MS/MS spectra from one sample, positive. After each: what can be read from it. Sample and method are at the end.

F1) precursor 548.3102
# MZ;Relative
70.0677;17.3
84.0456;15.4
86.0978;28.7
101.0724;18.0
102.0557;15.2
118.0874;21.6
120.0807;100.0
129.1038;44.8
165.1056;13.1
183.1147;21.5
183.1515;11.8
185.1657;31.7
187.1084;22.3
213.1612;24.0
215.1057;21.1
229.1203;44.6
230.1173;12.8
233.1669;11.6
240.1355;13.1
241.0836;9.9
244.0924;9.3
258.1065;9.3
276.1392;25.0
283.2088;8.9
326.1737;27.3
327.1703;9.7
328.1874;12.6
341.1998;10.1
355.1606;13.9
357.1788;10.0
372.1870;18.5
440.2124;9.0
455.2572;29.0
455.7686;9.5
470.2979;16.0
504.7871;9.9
Fragments with one fitting formula: 102.0557 C4H8NO2+. It comes off at 5.0 min.

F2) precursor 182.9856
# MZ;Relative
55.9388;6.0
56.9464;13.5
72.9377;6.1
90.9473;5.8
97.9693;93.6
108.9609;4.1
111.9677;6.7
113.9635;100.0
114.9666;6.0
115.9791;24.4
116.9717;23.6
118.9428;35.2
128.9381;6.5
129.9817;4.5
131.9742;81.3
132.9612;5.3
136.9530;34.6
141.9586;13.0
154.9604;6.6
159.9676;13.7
Likely inorganic or metal-containing ion. It comes off at 13.4 min.

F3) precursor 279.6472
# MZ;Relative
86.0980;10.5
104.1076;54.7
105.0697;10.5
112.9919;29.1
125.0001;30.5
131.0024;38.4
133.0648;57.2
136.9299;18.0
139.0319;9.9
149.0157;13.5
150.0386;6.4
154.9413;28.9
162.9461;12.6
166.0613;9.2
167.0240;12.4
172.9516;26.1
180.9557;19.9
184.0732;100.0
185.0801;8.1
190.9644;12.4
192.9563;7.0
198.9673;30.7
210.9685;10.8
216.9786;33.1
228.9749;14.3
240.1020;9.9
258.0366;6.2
Unassigned. It comes off at 6.9 min.

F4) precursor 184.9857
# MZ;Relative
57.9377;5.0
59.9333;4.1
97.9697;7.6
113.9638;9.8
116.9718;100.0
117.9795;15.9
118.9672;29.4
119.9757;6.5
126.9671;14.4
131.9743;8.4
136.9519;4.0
Likely inorganic or metal-containing ion. It comes off at 13.2 min.

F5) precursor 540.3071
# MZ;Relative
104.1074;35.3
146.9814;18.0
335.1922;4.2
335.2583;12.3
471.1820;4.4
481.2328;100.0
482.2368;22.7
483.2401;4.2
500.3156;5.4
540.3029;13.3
Likely formula C26H48NO7P ([M+Na]+, ion C26H48NNaO7P+). Class: Glycerophospholipids. It comes off at 6.5 min.
Assigned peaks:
  104.1074 C5H14NO+
  146.9814 C2H5NaO4P+
  335.2583 C21H35O3+
  481.2328 C23H39NaO7P+ loss of C3H9N
  500.3156 C26H47NO6P+ loss of HNaO
  540.3029 precursor

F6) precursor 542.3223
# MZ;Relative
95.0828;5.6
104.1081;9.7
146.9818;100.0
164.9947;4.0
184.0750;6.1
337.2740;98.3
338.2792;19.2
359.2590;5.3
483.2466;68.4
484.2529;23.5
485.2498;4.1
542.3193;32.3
Likely formula C26H50NO7P ([M+Na]+, ion C26H50NNaO7P+). It comes off at 6.7 min.
Assigned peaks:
  146.9818 C2H5NaO4P+
  184.0750 C12H10NO+
  337.2740 C21H37O3+
  359.2590 C23H35O3+ loss of C3H15NNaO4P
  542.3193 precursor

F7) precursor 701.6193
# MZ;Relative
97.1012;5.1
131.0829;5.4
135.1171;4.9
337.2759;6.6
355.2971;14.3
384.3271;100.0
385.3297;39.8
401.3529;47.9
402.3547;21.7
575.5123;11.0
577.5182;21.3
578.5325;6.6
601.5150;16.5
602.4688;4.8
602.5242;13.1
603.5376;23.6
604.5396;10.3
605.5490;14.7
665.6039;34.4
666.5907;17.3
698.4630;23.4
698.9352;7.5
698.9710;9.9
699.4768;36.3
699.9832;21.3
Tentative composition C44H81N2O4+. It comes off at 9.6 min.

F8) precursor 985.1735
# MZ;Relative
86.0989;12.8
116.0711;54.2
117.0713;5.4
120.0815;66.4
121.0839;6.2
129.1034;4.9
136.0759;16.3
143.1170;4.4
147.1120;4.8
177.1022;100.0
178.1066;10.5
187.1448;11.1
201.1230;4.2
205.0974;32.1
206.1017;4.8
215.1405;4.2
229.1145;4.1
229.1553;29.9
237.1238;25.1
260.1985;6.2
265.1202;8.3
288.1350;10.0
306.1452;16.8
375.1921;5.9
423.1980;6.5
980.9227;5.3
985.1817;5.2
Fragments with one fitting formula: 136.0759 C8H10NO+, 116.0711 C5H10NO2+. Often a marker: 136.0759 (tyrosine immonium); isomers are possible. It comes off at 5.4 min.

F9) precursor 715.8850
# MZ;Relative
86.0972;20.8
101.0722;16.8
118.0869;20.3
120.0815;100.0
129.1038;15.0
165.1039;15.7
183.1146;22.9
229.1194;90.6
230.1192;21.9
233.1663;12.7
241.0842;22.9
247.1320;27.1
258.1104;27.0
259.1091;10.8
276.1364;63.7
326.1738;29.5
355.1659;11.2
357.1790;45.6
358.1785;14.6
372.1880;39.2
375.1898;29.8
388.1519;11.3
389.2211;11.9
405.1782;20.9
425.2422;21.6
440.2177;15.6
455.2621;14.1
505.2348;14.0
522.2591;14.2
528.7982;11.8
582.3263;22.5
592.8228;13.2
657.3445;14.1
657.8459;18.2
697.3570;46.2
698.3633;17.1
Fragments with one fitting formula: 118.0869 C5H12NO2+, 86.0972 C5H12N+. Often a marker: 86.0972 (leucine or isoleucine immonium); isomers are possible. It comes off at 4.8 min.

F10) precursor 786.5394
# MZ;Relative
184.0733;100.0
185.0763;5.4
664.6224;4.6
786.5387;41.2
Tentative composition C44H78NNaO7P+. This ion alone may not settle the call. It comes off at 10.1 min.

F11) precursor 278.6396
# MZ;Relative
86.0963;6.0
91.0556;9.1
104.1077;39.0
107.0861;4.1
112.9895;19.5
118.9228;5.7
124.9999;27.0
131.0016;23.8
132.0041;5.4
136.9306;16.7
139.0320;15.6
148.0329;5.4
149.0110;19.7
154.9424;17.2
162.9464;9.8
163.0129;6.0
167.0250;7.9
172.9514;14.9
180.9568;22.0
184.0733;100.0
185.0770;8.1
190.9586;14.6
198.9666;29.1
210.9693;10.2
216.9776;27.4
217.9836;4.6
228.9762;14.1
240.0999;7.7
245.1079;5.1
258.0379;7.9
No confident match or formula. It comes off at 6.5 min.

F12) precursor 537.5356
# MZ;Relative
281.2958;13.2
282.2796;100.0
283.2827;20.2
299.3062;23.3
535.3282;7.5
Tentatively N-[2-(hexadecanoylamino)ethyl]hexadecanamide, CCCCCCCCCCCCCCCC(=O)NCCNC(=O)CCCCCCCCCCCCCCC or a related isomer (C34H68N2O2, [M+H]+). It comes off at 11.9 min.
Chance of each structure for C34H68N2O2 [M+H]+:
  N-[2-(hexadecanoylamino)ethyl]hexadecanamide, CCCCCCCCCCCCCCCC(=O)NCCNC(=O)CCCCCCCCCCCCCCC 68%
  not listed 32%
Assigned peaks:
  281.2958 C18H37N2+
  282.2796 C18H36NO+
  299.3062 C18H39N2O+

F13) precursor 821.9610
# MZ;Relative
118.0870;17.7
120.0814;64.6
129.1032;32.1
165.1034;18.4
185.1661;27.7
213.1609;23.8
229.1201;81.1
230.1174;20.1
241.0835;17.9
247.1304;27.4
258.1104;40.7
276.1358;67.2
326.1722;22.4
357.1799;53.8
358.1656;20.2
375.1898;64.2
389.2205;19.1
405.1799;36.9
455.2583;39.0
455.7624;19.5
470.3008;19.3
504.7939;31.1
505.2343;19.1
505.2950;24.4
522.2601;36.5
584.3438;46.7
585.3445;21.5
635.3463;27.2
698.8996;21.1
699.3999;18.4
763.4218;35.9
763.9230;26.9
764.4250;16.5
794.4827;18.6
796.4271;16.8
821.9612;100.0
Fragments with one fitting formula: 118.0870 C5H12NO2+. It comes off at 4.9 min.

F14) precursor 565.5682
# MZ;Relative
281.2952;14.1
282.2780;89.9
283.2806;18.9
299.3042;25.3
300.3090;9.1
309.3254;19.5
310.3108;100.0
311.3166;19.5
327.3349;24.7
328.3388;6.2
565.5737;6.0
Tentative composition C36H73N2O2+. The call may need more than this one scan. It comes off at 13.1 min.

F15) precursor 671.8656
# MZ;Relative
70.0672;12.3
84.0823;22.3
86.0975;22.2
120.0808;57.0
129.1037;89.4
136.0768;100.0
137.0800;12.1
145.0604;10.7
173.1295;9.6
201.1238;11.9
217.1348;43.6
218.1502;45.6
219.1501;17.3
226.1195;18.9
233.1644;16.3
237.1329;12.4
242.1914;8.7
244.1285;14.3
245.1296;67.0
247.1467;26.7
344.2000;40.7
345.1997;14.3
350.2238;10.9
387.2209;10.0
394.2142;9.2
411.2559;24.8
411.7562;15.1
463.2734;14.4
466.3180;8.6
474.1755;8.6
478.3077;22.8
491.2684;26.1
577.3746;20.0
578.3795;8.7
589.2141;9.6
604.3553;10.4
Fragments with one fitting formula: 145.0604 C5H9N2O3+. It comes off at 4.9 min.

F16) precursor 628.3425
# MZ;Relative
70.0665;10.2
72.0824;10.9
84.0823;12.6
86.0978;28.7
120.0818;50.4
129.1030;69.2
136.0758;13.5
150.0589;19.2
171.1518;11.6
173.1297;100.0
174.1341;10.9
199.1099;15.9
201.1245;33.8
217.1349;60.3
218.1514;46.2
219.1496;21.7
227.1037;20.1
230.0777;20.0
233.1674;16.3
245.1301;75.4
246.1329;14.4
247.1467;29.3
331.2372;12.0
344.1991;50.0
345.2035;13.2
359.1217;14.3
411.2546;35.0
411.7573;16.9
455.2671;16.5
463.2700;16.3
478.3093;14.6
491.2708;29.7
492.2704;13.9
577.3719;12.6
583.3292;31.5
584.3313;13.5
Fragments with one fitting formula: 136.0758 C8H10NO+. It comes off at 4.7 min.

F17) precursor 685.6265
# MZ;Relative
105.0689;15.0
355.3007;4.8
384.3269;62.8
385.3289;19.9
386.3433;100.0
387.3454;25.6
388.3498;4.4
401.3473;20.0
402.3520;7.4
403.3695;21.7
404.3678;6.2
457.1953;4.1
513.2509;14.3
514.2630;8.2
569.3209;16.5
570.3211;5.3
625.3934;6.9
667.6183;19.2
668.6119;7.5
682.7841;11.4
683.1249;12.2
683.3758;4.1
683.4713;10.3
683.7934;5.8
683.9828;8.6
Precursor loses H2O to 667.6183. Formula candidates: C44H81N2O3+ (28% of fragment height). It comes off at 11.1 min.

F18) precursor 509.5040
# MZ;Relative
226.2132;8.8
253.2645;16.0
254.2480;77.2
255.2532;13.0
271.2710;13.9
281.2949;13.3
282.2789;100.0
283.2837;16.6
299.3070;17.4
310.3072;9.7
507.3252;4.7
Tentatively N-[2-(tetradecanoylamino)ethyl]hexadecanamide, CCCCCCCCCCCCCCCC(=O)NCCNC(=O)CCCCCCCCCCCCC or a related isomer (C32H64N2O2, [M+H]+). It comes off at 11.2 min.
Chance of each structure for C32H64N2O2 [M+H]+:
  N-[2-(tetradecanoylamino)ethyl]hexadecanamide, CCCCCCCCCCCCCCCC(=O)NCCNC(=O)CCCCCCCCCCCCC 50%
  not listed 50%
Assigned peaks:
  253.2645 C16H33N2+
  254.2480 C16H32NO+
  281.2949 C18H37N2+
  282.2789 C18H36NO+
  299.3070 C18H39N2O+

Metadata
Source given for the study: food metagenome
Instrument: maXis
Preparation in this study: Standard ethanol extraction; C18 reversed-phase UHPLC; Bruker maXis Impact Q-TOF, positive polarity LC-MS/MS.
Material: plant
Extract: ethanol
Method: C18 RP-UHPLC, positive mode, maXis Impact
Dataset: GFOP - Food - Plate12 fruit vegetable
Keywords: Global FoodOmics, food, fruit, vegetable, GFOP, metabolome
